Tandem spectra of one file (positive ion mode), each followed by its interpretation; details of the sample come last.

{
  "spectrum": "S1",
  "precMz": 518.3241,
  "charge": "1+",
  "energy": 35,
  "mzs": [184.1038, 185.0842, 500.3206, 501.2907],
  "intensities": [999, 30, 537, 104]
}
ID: Tentative composition C26H49NO7P+. This scan alone may not settle the call. Much of the strong signal is not assigned to this ion. RT 2450 s.

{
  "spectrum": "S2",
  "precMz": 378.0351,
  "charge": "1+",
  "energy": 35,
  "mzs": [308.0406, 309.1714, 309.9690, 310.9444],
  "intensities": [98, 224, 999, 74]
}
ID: Reads as inorganic or metal-containing ion. This scan alone may not settle the call. RT 2450 s.

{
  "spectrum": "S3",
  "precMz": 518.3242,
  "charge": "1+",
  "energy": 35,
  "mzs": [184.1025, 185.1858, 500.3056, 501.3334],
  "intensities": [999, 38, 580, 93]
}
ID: The ion is C26H49NO7P+. This scan alone may not settle the call. RT 2448 s.

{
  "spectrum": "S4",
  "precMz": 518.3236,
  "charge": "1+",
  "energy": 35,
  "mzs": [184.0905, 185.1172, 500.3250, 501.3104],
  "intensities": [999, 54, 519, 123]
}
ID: Tentative composition C26H49NO7P+. This scan alone may not settle the call. Much of the strong signal is not assigned to this ion. RT 2443 s.

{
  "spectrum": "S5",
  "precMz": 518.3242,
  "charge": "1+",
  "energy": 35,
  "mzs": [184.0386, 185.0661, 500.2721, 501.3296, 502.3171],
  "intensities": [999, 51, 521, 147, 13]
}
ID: Tentative composition C26H49NO7P+. This scan alone may not settle the call. RT 2448 s.

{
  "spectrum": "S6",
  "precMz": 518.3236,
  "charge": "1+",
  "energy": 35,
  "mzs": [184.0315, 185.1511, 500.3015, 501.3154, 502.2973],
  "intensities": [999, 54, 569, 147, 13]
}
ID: Tentatively the lipid LPC 18:3 (C26H48NO7P, [M+H]+). This scan alone may not settle the call. RT 2441 s.

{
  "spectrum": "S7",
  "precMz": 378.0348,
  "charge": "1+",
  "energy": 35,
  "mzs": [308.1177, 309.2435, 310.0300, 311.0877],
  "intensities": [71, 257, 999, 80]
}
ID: Reads as inorganic or metal-containing ion. This scan alone may not settle the call. RT 2441 s.

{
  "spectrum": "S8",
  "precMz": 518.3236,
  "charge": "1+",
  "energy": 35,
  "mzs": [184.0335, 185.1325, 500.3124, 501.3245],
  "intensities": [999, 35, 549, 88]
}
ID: The ion is C26H49NO7P+. This scan alone may not settle the call. Much of the strong signal is not assigned to this ion. RT 2443 s.

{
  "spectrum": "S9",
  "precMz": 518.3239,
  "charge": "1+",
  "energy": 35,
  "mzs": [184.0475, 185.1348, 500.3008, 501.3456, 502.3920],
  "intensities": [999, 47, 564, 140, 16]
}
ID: The ion is C26H49NO7P+. This scan alone may not settle the call. Much of the strong signal is not assigned to this ion. RT 2445 s.

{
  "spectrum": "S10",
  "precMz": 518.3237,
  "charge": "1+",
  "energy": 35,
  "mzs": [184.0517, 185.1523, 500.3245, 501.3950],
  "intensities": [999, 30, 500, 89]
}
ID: Tentative composition C26H49NO7P+. This scan alone may not settle the call. RT 2439 s.

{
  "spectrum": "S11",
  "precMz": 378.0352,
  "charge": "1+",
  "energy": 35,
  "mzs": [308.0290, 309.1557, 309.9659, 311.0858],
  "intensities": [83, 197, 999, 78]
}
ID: Reads as inorganic or metal-containing ion. This scan alone may not settle the call. RT 2448 s.

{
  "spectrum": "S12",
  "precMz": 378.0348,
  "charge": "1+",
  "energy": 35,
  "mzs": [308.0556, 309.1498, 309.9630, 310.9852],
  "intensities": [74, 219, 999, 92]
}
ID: Reads as inorganic or metal-containing ion. This scan alone may not settle the call. RT 2440 s.

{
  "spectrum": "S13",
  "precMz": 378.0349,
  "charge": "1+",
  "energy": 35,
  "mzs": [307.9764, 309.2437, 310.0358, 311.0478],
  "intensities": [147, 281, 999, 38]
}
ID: Reads as inorganic or metal-containing ion. This scan alone may not settle the call. RT 2438 s.

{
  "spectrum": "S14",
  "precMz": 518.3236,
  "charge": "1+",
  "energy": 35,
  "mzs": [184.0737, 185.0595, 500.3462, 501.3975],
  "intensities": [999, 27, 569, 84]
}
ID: Tentative composition C26H49NO7P+. RT 2441 s.
Peak assignments: 184.0737 C5H15NO4P+

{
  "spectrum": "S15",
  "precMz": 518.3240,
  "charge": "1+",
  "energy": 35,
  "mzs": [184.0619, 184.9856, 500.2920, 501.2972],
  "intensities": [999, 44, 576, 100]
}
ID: The ion is C26H49NO7P+. This scan alone may not settle the call. RT 2446 s.
Peak assignments: 184.0619 C8H10NO4+; 184.9856 C3H6O7P+

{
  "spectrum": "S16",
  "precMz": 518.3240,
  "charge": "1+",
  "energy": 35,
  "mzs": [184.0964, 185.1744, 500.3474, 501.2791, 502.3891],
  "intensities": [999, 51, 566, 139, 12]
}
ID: Tentatively the lipid LPC 18:3 (C26H48NO7P, [M+H]+). This scan alone may not settle the call. RT 2446 s.
Peak assignments: 184.0964 C9H14NO3+

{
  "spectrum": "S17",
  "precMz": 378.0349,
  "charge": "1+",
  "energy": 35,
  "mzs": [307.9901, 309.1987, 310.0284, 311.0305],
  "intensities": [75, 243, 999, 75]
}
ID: Reads as inorganic or metal-containing ion. This scan alone may not settle the call. RT 2444 s.

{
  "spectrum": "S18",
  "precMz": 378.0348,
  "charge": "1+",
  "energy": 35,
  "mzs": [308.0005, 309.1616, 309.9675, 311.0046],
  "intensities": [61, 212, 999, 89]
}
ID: Reads as inorganic or metal-containing ion. This scan alone may not settle the call. RT 2443 s.

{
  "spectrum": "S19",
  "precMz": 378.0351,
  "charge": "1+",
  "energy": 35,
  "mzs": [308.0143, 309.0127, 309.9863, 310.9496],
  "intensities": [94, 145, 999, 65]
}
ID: Reads as inorganic or metal-containing ion. This scan alone may not settle the call. RT 2453 s.

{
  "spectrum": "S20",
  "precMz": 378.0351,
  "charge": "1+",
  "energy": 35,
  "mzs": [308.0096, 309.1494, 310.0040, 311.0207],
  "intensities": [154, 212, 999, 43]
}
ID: Reads as inorganic or metal-containing ion. This scan alone may not settle the call. RT 2452 s.

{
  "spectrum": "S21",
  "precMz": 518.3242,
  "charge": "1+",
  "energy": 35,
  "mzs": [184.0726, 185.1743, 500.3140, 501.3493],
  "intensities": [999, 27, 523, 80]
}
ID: Probably LPC 18:3, C26H48NO7P, as [M+H]+. RT 2451 s.
Peak assignments: 184.0726 C5H15NO4P+; 500.3140 C26H47NO6P+ (loss of H2O)

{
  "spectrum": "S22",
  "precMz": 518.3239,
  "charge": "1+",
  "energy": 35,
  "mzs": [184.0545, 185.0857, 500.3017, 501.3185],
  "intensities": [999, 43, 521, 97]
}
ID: The ion is C26H49NO7P+. This scan alone may not settle the call. Much of the strong signal is not assigned to this ion. RT 2444 s.

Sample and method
Listed for the study as a whole: Jatropha curcas, blank sample
MS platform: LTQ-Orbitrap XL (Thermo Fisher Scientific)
Sample metadata: tissue: fruit; isolate: KDRI2022_SE15_JC0003; dev stage: stage 3
Project: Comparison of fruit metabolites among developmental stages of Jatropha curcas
